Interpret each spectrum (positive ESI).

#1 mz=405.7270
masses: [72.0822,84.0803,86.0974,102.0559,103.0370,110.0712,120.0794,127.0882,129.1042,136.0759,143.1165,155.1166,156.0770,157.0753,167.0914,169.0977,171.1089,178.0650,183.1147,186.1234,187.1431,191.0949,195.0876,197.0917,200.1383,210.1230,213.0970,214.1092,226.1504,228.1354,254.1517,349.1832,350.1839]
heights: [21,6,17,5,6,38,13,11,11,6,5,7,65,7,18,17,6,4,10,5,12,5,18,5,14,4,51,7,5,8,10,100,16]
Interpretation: Low-mass fragments fit 167.0914 C6H15O5+, 157.0753 C10H9N2+, 136.0759 C8H10NO+, 110.0712 C5H8N3+, 84.0803 C5H10N+. Often a marker: 110.0712 (histidine immonium); isomers are possible. Retention time: 2.9 min.

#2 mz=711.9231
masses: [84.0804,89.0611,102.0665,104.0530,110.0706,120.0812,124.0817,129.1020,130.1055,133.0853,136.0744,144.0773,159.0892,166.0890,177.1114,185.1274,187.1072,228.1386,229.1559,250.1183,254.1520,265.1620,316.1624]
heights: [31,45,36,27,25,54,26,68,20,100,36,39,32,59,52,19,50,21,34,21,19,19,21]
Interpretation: Low-mass fragments fit 129.1020 C6H13N2O+, 120.0812 C8H10N+, 110.0706 C5H8N3+, 84.0804 C5H10N+. Often a marker: 120.0812 (phenylalanine immonium), 110.0706 (histidine immonium), 84.0804 (lysine or pipecolate immonium); isomers are possible. Retention time: 4.3 min.

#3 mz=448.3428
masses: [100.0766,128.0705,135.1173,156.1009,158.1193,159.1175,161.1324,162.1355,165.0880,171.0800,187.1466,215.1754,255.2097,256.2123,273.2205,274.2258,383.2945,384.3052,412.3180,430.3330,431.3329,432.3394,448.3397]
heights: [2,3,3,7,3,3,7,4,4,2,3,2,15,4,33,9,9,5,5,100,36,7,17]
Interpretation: The ion is C27H46NO4+. Retention time: 4.5 min.

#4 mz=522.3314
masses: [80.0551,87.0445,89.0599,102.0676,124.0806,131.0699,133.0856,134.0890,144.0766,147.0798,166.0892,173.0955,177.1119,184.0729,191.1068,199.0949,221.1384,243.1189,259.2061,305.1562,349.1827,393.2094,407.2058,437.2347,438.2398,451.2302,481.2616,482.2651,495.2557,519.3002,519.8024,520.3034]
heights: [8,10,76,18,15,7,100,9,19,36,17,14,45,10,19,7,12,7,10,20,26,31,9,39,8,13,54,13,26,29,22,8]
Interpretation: Low-mass fragments fit 144.0766 C5H10N3O2+, 133.0856 C6H13O3+, 131.0699 C6H11O3+, 89.0599 C4H9O2+, 87.0445 C4H7O2+. Often a marker: 133.0856 (polyethylene glycol unit), 89.0599 (polyethylene glycol unit); isomers are possible. Retention time: 6.2 min.

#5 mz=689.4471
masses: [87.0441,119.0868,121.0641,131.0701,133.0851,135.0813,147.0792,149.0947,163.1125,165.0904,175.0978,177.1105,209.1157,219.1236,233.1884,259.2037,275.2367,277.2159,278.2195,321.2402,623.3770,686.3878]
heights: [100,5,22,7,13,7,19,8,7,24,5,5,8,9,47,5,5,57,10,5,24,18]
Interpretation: Ion C36H65O12+, likely [M+H]+ of C36H64O12; structure open. Retention time: 7.2 min.
Chance of each structure for C36H64O12 [M+H]+: 0.50 CCCCCCCCc1ccc(OCCOCCOCCOCCOCCOCCOCCOCCOCCOCCOC(C)=O)cc1 | 0.04 CC(=O)OCCOCCOCCOCCOCCOCCOCCOCCOCCOCCOc1ccc(C(C)(C)CC(C)(C)C)cc1 (in silico) | 0.46 other
Fragment ions: 87.0441 = C4H7O2+ | 121.0641 = C8H9O+ | 131.0701 = C6H11O3+ | 133.0851 = C6H13O3+ | 163.1125 = C11H15O+ | 165.0904 = C10H13O2+ | 275.2367 = C19H31O+ | 277.2159 = C18H29O2+ | 623.3770 = C34H55O10+

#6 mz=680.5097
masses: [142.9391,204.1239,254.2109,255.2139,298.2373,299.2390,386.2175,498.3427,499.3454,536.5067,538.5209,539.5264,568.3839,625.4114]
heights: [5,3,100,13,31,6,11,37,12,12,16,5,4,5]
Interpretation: Tentative formulas, best first: C39H70NO8+ (63% of fragment height). If right, neutral C39H69NO8, [M+H]+. Under C39H70NO8+: fragment formulas: 498.3427 C27H48NO7+, 386.2175 C19H32NO7+, 298.2373 C17H32NO3+, 254.2109 C15H28NO2+. Retention time: 9.2 min.

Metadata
Source: Homo sapiens
Acquired on: maXis
Preparation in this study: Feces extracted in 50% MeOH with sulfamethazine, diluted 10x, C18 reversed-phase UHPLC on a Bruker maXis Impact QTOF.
Run details: method: C18 RP-UHPLC, Bruker maXis Impact; material: feces; treatment: with buffer; extract: 50% methanol; clinical group: HIV infection with opioid and methamphetamine addiction
Title: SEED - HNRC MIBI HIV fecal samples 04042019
